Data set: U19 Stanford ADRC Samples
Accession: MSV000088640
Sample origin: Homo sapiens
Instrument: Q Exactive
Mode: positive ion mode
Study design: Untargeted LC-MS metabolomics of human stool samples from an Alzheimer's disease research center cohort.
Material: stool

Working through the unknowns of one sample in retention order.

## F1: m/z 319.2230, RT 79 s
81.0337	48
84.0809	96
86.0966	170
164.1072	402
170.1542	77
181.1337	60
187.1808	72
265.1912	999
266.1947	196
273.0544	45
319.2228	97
Formula candidates: C15H31N2O5+ (score 0.14, explains 75%). Precursor loses 3 H2O to 265.1912. By mass alone: 170.1542 C10H20NO+, 86.0966 C5H12N+, 84.0809 C5H10N+. Possible markers: 86.0966 (leucine or isoleucine immonium).

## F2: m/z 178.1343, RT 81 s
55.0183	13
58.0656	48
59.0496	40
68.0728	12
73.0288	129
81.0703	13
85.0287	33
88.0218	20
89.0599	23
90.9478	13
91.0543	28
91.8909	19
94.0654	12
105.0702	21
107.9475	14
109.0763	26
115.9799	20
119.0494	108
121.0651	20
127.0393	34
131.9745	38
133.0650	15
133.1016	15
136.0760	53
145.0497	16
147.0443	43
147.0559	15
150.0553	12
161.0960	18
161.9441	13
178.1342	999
By mass alone: 133.1016 C10H13+, 121.0651 C8H9O+, 109.0763 C6H9N2+, 105.0702 C8H9+, 94.0654 C6H8N+, 91.0543 C7H7+, 81.0703 C6H9+, 58.0656 C3H8N+. Possible markers: 91.0543 (benzyl or tropylium).

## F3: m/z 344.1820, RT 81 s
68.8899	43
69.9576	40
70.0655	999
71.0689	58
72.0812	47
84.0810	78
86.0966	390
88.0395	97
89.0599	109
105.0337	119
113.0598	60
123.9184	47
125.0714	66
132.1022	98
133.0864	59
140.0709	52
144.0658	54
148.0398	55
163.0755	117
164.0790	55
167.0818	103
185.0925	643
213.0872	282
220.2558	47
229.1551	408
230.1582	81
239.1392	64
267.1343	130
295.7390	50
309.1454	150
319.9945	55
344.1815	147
[M+H]+ of C15H25N3O6; a weak lead is Asp-Pro-Ile, CCC(C)C(NC(=O)C1CCCN1C(=O)C(N)CC(=O)O)C(=O)O or something close to it. Confidence 0.52.
Peak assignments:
m/z 70.0655 C4H8N+
m/z 72.0812 C4H10N+
m/z 84.0810 C5H10N+
m/z 86.0966 C5H12N+
m/z 88.0395 C3H6NO2+
m/z 89.0599 C4H9O2+
m/z 105.0337 C7H5O+
m/z 113.0598 C6H9O2+
m/z 125.0714 C6H9N2O+
m/z 132.1022 C6H14NO2+
m/z 133.0864 C6H13O3+
m/z 140.0709 C7H10NO2+
m/z 144.0658 C6H10NO3+
m/z 148.0398 C8H6NO2+
m/z 163.0755 C10H11O2+
m/z 167.0818 C8H11N2O2+
m/z 185.0925 C8H13N2O3+
m/z 213.0872 C9H13N2O4+
m/z 229.1551 C11H21N2O3+
m/z 239.1392 C12H19N2O3+
m/z 267.1343 C13H19N2O4+
m/z 309.1454 C15H21N2O5+
m/z 344.1815 precursor
Possible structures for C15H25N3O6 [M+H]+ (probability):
Asp-Pro-Ile, CCC(C)C(NC(=O)C1CCCN1C(=O)C(N)CC(=O)O)C(=O)O (24%)
Asp-Pro-Leu, CC(C)CC(NC(=O)C1CCCN1C(=O)C(N)CC(=O)O)C(=O)O (16%)
not listed (60%)

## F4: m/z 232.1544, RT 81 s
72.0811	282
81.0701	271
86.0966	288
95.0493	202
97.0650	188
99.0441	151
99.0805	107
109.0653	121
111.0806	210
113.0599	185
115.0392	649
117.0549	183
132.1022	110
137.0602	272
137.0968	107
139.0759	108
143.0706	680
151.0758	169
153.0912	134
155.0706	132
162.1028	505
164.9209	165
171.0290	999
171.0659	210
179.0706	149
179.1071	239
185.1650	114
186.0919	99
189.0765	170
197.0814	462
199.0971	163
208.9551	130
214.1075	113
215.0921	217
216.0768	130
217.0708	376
Ion formula probably C11H22NO4+. Confidence 0.59.
Peak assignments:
m/z 81.0701 C6H9+
m/z 95.0493 C6H7O+
m/z 97.0650 C6H9O+
m/z 99.0441 C5H7O2+
m/z 99.0805 C6H11O+
m/z 109.0653 C7H9O+
m/z 111.0806 C7H11O+
m/z 113.0599 C6H9O2+
m/z 115.0392 C5H7O3+
m/z 117.0549 C5H9O3+
m/z 137.0602 C8H9O2+
m/z 137.0968 C9H13O+
m/z 139.0759 C8H11O2+
m/z 143.0706 C7H11O3+
m/z 151.0758 C9H11O2+
m/z 153.0912 C9H13O2+
m/z 155.0706 C8H11O3+
m/z 179.1071 C11H15O2+

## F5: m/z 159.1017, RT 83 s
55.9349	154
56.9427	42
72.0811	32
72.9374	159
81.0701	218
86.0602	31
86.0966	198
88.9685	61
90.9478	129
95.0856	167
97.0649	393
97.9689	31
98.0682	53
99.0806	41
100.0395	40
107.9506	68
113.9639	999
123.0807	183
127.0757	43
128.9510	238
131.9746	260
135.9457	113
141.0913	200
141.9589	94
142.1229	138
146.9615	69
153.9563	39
Precursor loses H2O to 141.0913, 2 H2O to 123.0807, CH2O2 + H2O to 95.0856. By mass alone: 141.0913 C8H13O2+, 97.0649 C6H9O+, 95.0856 C7H11+, 86.0966 C5H12N+, 81.0701 C6H9+. Possible markers: 86.0966 (leucine or isoleucine immonium).

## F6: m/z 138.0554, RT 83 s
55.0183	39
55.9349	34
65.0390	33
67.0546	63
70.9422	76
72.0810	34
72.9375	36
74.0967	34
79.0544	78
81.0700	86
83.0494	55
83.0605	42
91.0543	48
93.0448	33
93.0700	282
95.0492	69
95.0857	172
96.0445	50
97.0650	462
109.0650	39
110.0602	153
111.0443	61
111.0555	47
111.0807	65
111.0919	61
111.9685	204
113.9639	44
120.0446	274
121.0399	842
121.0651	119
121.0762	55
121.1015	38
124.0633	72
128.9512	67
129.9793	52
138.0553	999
Ion formula probably C7H8NO2+. Much of the strong signal is not assigned to this ion.

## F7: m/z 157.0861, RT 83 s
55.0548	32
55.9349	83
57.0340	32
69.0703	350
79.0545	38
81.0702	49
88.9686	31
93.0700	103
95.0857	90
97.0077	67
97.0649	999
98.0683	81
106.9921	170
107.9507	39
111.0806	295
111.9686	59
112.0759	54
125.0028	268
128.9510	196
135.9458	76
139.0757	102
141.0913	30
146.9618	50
Likely formula C8H12O3 ([M+H]+, ion C8H13O3+). Confidence 0.75.
Peak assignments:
m/z 69.0703 C5H9+
m/z 81.0702 C6H9+
m/z 93.0700 C7H9+
m/z 95.0857 C7H11+
m/z 97.0649 C6H9O+
m/z 111.0806 C7H11O+
m/z 139.0757 C8H11O2+

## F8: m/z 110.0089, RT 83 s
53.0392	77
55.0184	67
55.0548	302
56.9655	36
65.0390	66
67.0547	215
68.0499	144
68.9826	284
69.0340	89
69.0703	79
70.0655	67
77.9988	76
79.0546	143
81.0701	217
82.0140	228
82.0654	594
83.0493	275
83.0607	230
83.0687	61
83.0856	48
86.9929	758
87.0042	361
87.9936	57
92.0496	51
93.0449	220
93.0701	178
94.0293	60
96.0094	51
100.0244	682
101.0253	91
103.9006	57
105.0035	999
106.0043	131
Probably not a sample metabolite as such: magnesium adduct ion, MgC3H4NO2+. Confidence 0.79.

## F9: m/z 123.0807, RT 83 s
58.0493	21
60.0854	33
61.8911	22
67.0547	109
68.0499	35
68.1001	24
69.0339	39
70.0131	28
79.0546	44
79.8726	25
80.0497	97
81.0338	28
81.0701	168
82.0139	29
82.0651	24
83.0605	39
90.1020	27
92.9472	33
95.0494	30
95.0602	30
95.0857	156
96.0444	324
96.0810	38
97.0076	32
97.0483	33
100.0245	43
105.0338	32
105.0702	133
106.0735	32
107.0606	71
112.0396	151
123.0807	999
Ion formula C8H11O+; adduct and structure open. May be an in-source fragment.

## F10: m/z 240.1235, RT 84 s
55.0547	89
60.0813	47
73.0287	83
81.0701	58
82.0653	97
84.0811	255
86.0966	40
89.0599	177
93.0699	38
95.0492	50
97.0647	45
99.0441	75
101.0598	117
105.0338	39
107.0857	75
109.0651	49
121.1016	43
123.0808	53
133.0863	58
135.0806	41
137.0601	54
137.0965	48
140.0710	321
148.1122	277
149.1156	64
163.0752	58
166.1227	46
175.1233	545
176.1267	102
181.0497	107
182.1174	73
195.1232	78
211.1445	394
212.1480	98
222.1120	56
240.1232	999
Ion formula C12H18NO4+; adduct and structure open. A better scan would help confirm this. Confidence 0.95.
Peak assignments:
m/z 55.0547 C4H7+
m/z 60.0813 C3H10N+
m/z 73.0287 C3H5O2+
m/z 81.0701 C6H9+
m/z 82.0653 C5H8N+
m/z 84.0811 C5H10N+
m/z 86.0966 C5H12N+
m/z 89.0599 C4H9O2+
m/z 93.0699 C7H9+
m/z 95.0492 C6H7O+
m/z 97.0647 C6H9O+
m/z 99.0441 C5H7O2+
m/z 101.0598 C5H9O2+
m/z 105.0338 C7H5O+
m/z 107.0857 C8H11+
m/z 109.0651 C7H9O+
m/z 121.1016 C9H13+
m/z 123.0808 C8H11O+
m/z 133.0863 C6H13O3+
m/z 135.0806 C9H11O+
m/z 137.0601 C8H9O2+
m/z 137.0965 C9H13O+
m/z 140.0710 C7H10NO2+
m/z 148.1122 C10H14N+
m/z 163.0752 C10H11O2+
m/z 166.1227 C10H16NO+
m/z 181.0497 C9H9O4+
m/z 182.1174 C10H16NO2+
m/z 222.1120 C12H16NO3+
m/z 240.1232 precursor

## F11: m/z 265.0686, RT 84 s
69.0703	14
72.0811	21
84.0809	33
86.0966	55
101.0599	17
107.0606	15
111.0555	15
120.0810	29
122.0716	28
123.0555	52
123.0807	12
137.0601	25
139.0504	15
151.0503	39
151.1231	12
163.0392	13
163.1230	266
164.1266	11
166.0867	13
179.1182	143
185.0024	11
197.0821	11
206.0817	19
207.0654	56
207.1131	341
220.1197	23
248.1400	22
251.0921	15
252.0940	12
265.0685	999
By mass alone: 137.0601 C8H9O2+, 123.0555 C6H7N2O+, 122.0716 C6H8N3+, 86.0966 C5H12N+, 84.0809 C5H10N+, 72.0811 C4H10N+. Possible markers: 86.0966 (leucine or isoleucine immonium).

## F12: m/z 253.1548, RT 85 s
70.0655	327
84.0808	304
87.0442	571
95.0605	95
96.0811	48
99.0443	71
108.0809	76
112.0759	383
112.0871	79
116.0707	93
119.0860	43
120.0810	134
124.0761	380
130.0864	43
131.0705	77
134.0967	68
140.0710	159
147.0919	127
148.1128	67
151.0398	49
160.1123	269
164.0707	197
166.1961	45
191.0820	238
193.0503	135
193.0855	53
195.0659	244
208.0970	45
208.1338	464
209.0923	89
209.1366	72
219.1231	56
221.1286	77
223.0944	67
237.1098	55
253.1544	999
Ion formula probably C13H21N2O3+. Confidence 0.57.
Peak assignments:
m/z 70.0655 C4H8N+
m/z 84.0808 C5H10N+
m/z 87.0442 C4H7O2+
m/z 95.0605 C5H7N2+
m/z 96.0811 C6H10N+
m/z 99.0443 C5H7O2+
m/z 108.0809 C7H10N+
m/z 112.0759 C6H10NO+
m/z 116.0707 C5H10NO2+
m/z 119.0860 C9H11+
m/z 120.0810 C8H10N+
m/z 124.0761 C7H10NO+
m/z 130.0864 C6H12NO2+
m/z 131.0705 C6H11O3+
m/z 134.0967 C9H12N+
m/z 140.0710 C7H10NO2+
m/z 147.0919 C9H11N2+
m/z 148.1128 C10H14N+
m/z 151.0398 C8H7O3+
m/z 160.1123 C11H14N+
m/z 164.0707 C9H10NO2+
m/z 191.0820 C10H11N2O2+
m/z 208.0970 C11H14NO3+
m/z 208.1338 C12H18NO2+
m/z 209.0923 C10H13N2O3+
m/z 221.1286 C12H17N2O2+
m/z 253.1544 precursor

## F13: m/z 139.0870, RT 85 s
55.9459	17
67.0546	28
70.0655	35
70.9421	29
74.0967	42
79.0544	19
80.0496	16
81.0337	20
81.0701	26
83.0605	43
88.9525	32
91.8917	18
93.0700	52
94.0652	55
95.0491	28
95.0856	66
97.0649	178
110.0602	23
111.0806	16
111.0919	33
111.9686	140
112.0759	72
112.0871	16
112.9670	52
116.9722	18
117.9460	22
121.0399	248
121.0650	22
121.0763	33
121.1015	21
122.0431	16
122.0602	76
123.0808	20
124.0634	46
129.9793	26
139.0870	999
Ion formula probably C7H11N2O+.

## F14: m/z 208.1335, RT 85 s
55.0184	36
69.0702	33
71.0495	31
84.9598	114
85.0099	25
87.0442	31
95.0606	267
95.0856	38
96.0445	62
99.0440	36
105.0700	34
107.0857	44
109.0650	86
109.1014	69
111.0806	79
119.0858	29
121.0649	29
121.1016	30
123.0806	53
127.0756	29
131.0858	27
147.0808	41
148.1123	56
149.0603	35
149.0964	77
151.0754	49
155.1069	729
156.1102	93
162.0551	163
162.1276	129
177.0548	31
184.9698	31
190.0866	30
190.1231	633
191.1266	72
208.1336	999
Ion formula probably C12H18NO2+. Confidence 0.82.
Peak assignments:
m/z 55.0184 C3H3O+
m/z 69.0702 C5H9+
m/z 71.0495 C4H7O+
m/z 87.0442 C4H7O2+
m/z 95.0856 C7H11+
m/z 96.0445 C5H6NO+
m/z 99.0440 C5H7O2+
m/z 105.0700 C8H9+
m/z 107.0857 C8H11+
m/z 109.0650 C7H9O+
m/z 109.1014 C8H13+
m/z 111.0806 C7H11O+
m/z 119.0858 C9H11+
m/z 121.0649 C8H9O+
m/z 121.1016 C9H13+
m/z 123.0806 C8H11O+
m/z 127.0756 C7H11O2+
m/z 147.0808 C10H11O+
m/z 148.1123 C10H14N+
m/z 149.0603 C9H9O2+
m/z 149.0964 C10H13O+
m/z 151.0754 C9H11O2+
m/z 155.1069 C9H15O2+
m/z 162.1276 C11H16N+
m/z 190.1231 C12H16NO+
m/z 208.1336 precursor

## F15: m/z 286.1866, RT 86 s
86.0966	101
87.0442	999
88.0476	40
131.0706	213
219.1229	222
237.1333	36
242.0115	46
Ion formula probably C11H28NO7+. Confidence 0.71.
Peak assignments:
m/z 87.0442 C4H7O2+
m/z 131.0706 C6H11O3+
m/z 219.1229 C10H19O5+
Possible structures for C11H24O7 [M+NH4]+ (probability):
COC(O)COCCOCCOCCOCCO (15%)
not listed (85%)

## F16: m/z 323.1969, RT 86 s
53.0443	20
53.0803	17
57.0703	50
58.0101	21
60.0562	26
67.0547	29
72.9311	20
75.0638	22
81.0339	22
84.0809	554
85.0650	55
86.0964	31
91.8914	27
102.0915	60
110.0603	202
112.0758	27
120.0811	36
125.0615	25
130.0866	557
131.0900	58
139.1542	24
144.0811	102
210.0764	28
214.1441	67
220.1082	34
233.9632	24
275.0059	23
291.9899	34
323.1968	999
Ion formula probably C17H27N2O4+. Confidence 0.73.
Peak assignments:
m/z 57.0703 C4H9+
m/z 67.0547 C5H7+
m/z 84.0809 C5H10N+
m/z 85.0650 C5H9O+
m/z 86.0964 C5H12N+
m/z 102.0915 C5H12NO+
m/z 110.0603 C6H8NO+
m/z 112.0758 C6H10NO+
m/z 120.0811 C8H10N+
m/z 130.0866 C6H12NO2+
m/z 144.0811 C10H10N+
m/z 210.0764 C10H12NO4+
m/z 214.1441 C11H20NO3+
m/z 323.1968 precursor
